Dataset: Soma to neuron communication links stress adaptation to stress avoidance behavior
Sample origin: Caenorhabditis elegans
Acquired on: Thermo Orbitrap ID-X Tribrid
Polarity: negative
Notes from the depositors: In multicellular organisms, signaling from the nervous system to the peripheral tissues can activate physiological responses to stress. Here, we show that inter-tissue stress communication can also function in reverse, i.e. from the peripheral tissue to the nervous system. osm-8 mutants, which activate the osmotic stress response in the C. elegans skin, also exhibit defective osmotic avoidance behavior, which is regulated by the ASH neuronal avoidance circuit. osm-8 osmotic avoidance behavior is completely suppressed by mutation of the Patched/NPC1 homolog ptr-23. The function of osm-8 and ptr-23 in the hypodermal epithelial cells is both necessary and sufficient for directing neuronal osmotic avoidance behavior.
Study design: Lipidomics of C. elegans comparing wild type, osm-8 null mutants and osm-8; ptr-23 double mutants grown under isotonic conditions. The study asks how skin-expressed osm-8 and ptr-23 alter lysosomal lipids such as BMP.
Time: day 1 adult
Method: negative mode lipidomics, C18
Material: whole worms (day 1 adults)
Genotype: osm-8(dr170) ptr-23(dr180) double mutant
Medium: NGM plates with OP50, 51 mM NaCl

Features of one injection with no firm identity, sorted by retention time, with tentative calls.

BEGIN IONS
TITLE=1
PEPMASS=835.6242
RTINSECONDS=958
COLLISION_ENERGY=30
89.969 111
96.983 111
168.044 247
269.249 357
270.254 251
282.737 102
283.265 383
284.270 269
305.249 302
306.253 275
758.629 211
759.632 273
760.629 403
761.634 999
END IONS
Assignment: Ion formula probably C45H89NO10P-. What was isolated is the M+1 isotope of that ion.

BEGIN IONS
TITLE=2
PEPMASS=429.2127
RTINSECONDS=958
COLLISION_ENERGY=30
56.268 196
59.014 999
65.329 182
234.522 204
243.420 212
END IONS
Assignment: Composition C21H33O9-; not identified further. A better scan would help confirm this. The spectrum may be mixed.
Fragment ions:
59.014 C2H3O2-

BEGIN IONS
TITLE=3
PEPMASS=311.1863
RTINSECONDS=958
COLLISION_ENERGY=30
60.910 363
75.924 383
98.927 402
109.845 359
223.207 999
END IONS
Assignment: Ion formula probably C17H27O5-. The spectrum may be mixed.
